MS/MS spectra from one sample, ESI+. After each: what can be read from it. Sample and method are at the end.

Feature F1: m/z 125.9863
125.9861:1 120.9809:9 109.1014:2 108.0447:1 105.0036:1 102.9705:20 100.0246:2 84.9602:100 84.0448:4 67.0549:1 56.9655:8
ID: Probably not a sample metabolite as such: calcium adduct ion, CaC3H4NO2+. Retention time: 2.6 min.

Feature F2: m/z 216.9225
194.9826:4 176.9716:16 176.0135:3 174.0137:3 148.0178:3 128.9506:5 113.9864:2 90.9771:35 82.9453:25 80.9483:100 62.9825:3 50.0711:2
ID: Probably not a sample metabolite as such: salt cluster ion, C2O2ClF3Na3+. Retention time: 2.6 min.

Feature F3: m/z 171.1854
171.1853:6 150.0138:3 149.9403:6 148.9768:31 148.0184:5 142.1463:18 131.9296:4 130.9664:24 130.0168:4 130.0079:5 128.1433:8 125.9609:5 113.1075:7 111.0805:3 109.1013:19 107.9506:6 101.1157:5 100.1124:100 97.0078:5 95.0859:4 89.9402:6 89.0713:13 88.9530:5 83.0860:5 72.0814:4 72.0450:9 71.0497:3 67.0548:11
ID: Ion C10H23N2+, likely [M+H]+ of C10H22N2; structure open. Retention time: 2.6 min.
Assigned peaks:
171.1853: precursor
128.1433: C8H18N+ (C2H5N lost)
113.1075: C6H13N2+ (C4H10 lost)
100.1124: C6H14N+ (C4H9N lost)
83.0860: C6H11+ (C4H12N2 lost)
72.0814: C4H10N+ (C6H13N lost)
67.0548: C5H7+ (C5H16N2 lost)

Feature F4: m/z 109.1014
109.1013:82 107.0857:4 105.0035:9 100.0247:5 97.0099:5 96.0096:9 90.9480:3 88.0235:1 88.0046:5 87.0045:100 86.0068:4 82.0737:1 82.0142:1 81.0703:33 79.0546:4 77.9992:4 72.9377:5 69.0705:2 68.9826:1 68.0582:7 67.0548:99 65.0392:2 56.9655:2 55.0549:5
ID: The ion is C8H13+. May be an in-source fragment. Retention time: 2.6 min.
Assigned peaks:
109.1013: precursor
81.0703: C6H9+ (C2H4 lost)
67.0548: C5H7+ (C3H6 lost)
55.0549: C4H7+ (C4H6 lost)

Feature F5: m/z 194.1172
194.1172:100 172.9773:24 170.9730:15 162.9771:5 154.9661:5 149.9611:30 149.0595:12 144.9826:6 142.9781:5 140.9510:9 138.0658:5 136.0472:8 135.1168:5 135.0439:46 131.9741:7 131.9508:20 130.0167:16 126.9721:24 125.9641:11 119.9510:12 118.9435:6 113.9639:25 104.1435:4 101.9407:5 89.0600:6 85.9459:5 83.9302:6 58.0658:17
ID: The ion is C11H16NO2+. This scan alone may not settle the call. Some main peaks are unassigned, so the spectrum may be mixed. Retention time: 2.6 min.

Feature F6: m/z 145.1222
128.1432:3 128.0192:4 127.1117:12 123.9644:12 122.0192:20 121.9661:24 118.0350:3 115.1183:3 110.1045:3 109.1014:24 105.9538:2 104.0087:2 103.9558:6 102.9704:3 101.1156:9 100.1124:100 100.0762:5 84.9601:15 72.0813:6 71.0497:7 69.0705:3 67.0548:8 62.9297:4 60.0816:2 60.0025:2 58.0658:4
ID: Ion C8H17O2+, likely [M+H]+ of C8H16O2; structure open. Some main peaks are unassigned, so the spectrum may be mixed. Retention time: 2.6 min.

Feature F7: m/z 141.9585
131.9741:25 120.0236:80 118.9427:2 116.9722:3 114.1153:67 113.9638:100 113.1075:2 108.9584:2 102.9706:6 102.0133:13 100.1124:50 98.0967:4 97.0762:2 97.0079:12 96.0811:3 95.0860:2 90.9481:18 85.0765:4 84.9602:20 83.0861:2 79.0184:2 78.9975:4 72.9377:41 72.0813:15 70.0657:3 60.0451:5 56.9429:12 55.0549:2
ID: Likely inorganic or metal-containing ion. Retention time: 2.6 min.

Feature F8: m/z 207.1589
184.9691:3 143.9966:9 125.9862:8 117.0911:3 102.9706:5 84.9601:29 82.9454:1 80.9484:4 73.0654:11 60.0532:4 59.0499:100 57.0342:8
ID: Ion C10H23O4+, likely [M+H]+ of C10H22O4; structure open. Likely class: Organooxygen compounds. Retention time: 2.6 min.
Candidates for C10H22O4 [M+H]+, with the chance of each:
30% COCC(C)OCC(C)OCC(C)O
4% 3-[3-(3-methoxypropoxy)propoxy]propan-1-ol, COCCCOCCCOCCCO
4% 2-[2-(2-methoxypropoxy)propoxy]propan-1-ol, COC(C)COC(C)COC(C)CO
3% 1-[2-(2-methoxypropoxy)propoxy]propan-2-ol, COC(C)COC(C)COCC(C)O
59% something else
Assigned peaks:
73.0654: C4H9O+ (C6H14O3 lost)
59.0499: C3H7O+ (C7H16O3 lost)
57.0342: C3H5O+ (C7H18O3 lost)

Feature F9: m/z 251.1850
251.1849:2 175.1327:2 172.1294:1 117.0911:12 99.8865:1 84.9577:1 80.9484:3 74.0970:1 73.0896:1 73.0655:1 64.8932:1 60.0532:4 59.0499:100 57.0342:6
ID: Tentatively Tetrapropylene glycol, CC(O)COC(C)COC(C)COC(C)CO (C12H26O5, [M+H]+). Likely class: Organooxygen compounds. Retention time: 2.7 min.
Candidates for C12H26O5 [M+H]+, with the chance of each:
52% Tetrapropylene glycol, CC(O)COC(C)COC(C)COC(C)CO
7% CC(O)COCC(C)OC(C)COCC(C)O
6% 1-[2-[2-(2-hydroxypropoxy)propoxy]propoxy]propan-2-ol, CC(O)COCC(C)OCC(C)OCC(C)O
4% 3-[3-[3-(3-hydroxypropoxy)propoxy]propoxy]propan-1-ol, OCCCOCCCOCCCOCCCO
31% something else
Assigned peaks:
251.1849: precursor
117.0911: C6H13O2+ (C6H14O3 lost)
59.0499: C3H7O+ (C9H20O4 lost)
57.0342: C3H5O+ (C9H22O4 lost)

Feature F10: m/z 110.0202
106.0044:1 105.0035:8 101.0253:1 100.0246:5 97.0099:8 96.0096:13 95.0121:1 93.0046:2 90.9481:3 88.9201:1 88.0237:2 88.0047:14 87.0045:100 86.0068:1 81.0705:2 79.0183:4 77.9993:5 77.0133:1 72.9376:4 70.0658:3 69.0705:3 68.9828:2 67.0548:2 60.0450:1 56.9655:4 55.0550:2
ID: Probably not a sample metabolite as such: magnesium adduct ion, MgC2H4N3O+. This scan alone may not settle the call. Retention time: 2.7 min.

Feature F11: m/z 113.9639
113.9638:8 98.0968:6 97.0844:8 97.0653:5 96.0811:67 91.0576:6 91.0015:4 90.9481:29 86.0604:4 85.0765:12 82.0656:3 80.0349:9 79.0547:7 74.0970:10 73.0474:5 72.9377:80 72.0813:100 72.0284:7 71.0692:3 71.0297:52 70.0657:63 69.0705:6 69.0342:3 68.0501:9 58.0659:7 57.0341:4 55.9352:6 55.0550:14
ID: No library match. No formula scored well. Retention time: 2.7 min.

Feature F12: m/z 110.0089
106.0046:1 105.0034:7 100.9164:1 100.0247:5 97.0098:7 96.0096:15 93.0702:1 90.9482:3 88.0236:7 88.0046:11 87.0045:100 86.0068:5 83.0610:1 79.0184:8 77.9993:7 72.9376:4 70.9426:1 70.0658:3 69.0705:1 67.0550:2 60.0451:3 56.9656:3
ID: Probably not a sample metabolite as such: magnesium adduct ion, MgC3H4NO2+. Retention time: 2.7 min.

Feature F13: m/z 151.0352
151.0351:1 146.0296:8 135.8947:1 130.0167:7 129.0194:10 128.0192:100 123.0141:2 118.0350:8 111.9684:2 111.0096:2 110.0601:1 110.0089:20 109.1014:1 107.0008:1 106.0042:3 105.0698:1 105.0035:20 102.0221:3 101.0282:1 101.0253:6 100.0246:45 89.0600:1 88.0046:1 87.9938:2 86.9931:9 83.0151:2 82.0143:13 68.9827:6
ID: Probably not a sample metabolite as such: magnesium adduct ion, MgC5H7N2O2+. Retention time: 2.7 min.

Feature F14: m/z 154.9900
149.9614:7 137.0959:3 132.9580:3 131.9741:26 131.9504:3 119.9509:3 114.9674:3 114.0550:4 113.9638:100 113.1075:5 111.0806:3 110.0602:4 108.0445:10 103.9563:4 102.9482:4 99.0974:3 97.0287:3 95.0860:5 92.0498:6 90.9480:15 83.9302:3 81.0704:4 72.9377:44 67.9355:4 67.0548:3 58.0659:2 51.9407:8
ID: Likely inorganic or metal-containing ion. Retention time: 2.7 min.

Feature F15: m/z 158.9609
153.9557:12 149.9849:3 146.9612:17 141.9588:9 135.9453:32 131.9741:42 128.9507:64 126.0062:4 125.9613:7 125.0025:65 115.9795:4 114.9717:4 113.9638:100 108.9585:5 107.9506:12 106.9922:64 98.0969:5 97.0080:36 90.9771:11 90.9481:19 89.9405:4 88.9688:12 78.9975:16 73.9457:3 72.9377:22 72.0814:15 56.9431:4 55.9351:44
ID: Likely inorganic or metal-containing ion. Retention time: 2.7 min.

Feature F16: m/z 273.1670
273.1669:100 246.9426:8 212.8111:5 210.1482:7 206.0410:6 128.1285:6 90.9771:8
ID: The ion is C12H26NaO5+. Another ion of the same compound would help confirm this. Retention time: 2.8 min.

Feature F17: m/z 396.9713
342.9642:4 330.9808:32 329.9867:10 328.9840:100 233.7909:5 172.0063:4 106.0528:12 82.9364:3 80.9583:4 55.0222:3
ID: Likely inorganic or metal-containing ion. Retention time: 2.8 min.

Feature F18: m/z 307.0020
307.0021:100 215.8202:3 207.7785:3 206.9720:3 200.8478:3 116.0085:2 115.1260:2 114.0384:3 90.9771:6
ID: The ion is C10H9ClN4NaO2S+. Another ion of the same compound would help confirm this. Retention time: 2.8 min.

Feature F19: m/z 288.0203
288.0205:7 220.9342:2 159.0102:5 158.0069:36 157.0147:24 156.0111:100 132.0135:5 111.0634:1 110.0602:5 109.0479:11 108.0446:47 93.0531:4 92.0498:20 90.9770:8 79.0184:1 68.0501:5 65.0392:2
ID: Tentatively Cc1onc(NS(=O)(=O)c2ccc(N)cc2)c1Cl (C10H10ClN3O3S, [M+H]+). Retention time: 2.8 min.
Candidates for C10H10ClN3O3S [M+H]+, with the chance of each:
67% Cc1onc(NS(=O)(=O)c2ccc(N)cc2)c1Cl
33% something else
Assigned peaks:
288.0205: precursor
156.0111: C6H6NO2S+ (C4H5ClN2O lost)
110.0602: C6H8NO+ (C4H3ClN2O2S lost)
108.0446: C6H6NO+ (C4H5ClN2O2S lost)
92.0498: C6H6N+ (C4H5ClN2O3S lost)
68.0501: C4H6N+

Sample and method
Instrument: Q Exactive
Study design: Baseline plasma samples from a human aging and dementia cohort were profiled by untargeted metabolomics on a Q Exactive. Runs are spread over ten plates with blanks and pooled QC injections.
Run type: pooled QC
Dataset: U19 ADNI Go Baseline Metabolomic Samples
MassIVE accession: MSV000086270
